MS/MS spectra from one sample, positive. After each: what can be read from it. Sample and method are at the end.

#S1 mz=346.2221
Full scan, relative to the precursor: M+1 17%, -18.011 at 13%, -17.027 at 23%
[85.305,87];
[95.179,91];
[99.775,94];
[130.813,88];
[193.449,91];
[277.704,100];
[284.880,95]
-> Ion formula C17H32NO6+; adduct and structure open. This scan alone may not settle the call. Some main peaks are unassigned, so the spectrum may be mixed. Observed at 3.2 min. Energy setting: 30.

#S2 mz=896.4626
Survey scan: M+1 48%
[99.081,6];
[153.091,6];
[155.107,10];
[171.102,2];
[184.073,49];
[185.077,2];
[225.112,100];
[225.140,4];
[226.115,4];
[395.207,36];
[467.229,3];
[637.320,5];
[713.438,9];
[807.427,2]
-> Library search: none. No confident formula. Small ions: 155.107 C9H15O2+, 153.091 C9H13O2+, 99.081 C6H11O+. Observed at 3.2 min. Energy setting: 30.

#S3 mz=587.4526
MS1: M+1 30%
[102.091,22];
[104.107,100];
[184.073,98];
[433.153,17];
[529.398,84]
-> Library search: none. No confident formula. Small ions: 104.107 C5H14NO+, 102.091 C5H12NO+. Observed at 3.3 min. Energy setting: 30.

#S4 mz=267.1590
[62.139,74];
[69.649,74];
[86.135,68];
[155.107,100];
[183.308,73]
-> Ion formula C15H23O4+; adduct and structure open. This scan alone may not settle the call. Some main peaks are unassigned, so the spectrum may be mixed. The spectrum may be mixed. Observed at 3.3 min. Energy setting: 30.

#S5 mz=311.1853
[57.070,59] (C4H9+);
[63.952,61];
[67.919,51];
[69.070,82] (C5H9+);
[95.085,72] (C7H11+);
[97.101,53] (C7H13+);
[109.101,87] (C8H13+);
[123.116,66] (C9H15+);
[137.133,100] (C10H17+);
[149.133,54] (C11H17+);
[246.266,53]
-> Ion formula probably C17H27O5+. (p = 0.68) The spectrum may be mixed. Observed at 3.3 min. Energy setting: 30.
Structure candidates for C17H26O5 [M+H]+, most likely first: 0.12 3-(4-decyl-2,5-dioxofuran-3-yl)propanoic acid, CCCCCCCCCCC1=C(CCC(=O)O)C(=O)OC1=O | 0.88 not listed

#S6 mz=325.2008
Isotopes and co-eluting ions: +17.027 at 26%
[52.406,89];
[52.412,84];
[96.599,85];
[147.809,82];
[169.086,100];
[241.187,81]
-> Ion formula probably C18H29O5+. This scan alone may not settle the call. Some main peaks are unassigned, so the spectrum may be mixed. Observed at 3.3 min. Energy setting: 30.

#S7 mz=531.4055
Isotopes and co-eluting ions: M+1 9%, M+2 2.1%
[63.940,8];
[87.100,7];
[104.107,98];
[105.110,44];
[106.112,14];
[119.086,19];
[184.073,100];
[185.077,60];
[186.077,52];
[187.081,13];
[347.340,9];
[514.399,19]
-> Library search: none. No confident formula. Small ions: 119.086 C9H11+, 104.107 C5H14NO+. Observed at 3.3 min. Energy setting: 30.

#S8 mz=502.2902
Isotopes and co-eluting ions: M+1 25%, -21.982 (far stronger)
[59.060,4];
[69.070,3];
[81.070,3];
[83.085,4];
[88.112,11] (C5H14N+);
[95.085,5] (C7H11+);
[97.064,3];
[97.101,3];
[99.044,3];
[101.059,2];
[102.128,4];
[109.101,5] (C8H13+);
[113.059,3];
[119.085,2];
[120.966,71];
[121.101,4];
[123.080,4];
[123.117,4] (C9H15+);
[135.117,3];
[145.997,5] (C2H6NNaO3P+);
[164.008,78] (C2H8NNaO4P+);
[184.073,3];
[195.002,4];
[202.107,2];
[339.289,100] (C21H39O3+);
[340.292,6];
[361.271,11] (C21H38NaO3+);
[441.237,2];
[459.248,76] (C21H41NaO7P+);
[460.251,5];
[502.291,19] (precursor)
-> Ion C23H46NNaO7P+, likely [M+Na]+ of C23H46NO7P; structure open. (p = 0.98). Observed at 3.3 min. Energy setting: 30.

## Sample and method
Organism: Caenorhabditis elegans
Acquired on: Thermo Orbitrap ID-X Tribrid
Medium: NGM plates with OP50, 51 mM NaCl
Material: whole worms (day 1 adults)
Genotype: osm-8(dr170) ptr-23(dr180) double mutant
Time: day 1 adult
Method: positive mode lipidomics, C18
Sample metadata: sample source: C.Elegans tissue
Title: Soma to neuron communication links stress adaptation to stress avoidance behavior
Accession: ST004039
